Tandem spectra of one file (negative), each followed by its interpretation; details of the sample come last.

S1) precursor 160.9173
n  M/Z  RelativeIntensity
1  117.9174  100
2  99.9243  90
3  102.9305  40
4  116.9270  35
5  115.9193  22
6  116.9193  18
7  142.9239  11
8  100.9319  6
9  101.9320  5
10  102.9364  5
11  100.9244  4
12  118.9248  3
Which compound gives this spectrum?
Reads as inorganic or metal-containing ion. The spectrum may be mixed. Eluted at 10.0 min. Collision energy 21.5.

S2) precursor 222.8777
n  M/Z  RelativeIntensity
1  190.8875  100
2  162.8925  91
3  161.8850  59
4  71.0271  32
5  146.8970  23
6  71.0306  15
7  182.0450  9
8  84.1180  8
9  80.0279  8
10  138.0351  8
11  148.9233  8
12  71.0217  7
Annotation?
Reads as inorganic or metal-containing ion. Eluted at 10.0 min. Collision energy 21.5.

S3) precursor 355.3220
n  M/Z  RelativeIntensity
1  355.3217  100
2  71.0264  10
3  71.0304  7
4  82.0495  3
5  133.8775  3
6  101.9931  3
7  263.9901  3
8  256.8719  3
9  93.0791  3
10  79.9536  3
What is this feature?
The ion is C22H43O3-. This scan alone may not settle the call. Eluted at 10.0 min. Collision energy 21.5.

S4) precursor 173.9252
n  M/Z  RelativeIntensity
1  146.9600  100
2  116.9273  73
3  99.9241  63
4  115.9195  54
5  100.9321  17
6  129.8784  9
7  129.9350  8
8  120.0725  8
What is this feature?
Reads as inorganic or metal-containing ion. Eluted at 10.0 min. Collision energy 21.5.

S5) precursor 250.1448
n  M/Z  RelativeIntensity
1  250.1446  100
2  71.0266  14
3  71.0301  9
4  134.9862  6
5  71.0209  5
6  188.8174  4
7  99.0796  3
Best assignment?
Reads as inorganic or metal-containing ion. This scan alone may not settle the call. Eluted at 10.1 min. Collision energy 21.5.

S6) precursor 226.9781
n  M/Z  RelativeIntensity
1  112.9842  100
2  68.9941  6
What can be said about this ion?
Reads as inorganic or metal-containing ion. Eluted at 10.0 min. Collision energy 21.5.

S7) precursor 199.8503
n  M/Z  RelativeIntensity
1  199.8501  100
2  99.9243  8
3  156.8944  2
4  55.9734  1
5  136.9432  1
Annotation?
Reads as inorganic or metal-containing ion. Eluted at 10.0 min. Collision energy 21.5.

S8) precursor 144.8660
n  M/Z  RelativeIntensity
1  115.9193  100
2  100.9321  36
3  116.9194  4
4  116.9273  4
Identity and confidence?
Reads as inorganic or metal-containing ion. The spectrum may be mixed. Eluted at 10.0 min. Collision energy 21.5.

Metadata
Organism: Solanum lycopersicum
Acquired on: Thermo Q Exactive Plus Orbitrap
Preparation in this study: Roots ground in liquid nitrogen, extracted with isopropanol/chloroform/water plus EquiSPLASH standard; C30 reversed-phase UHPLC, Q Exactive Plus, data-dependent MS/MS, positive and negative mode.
This injection: extract: isopropanol/chloroform/methanol lipid extraction; strain: Moneymaker; treatment: control (no waterlogging); material: roots; method: C30 reversed phase, negative mode
Project: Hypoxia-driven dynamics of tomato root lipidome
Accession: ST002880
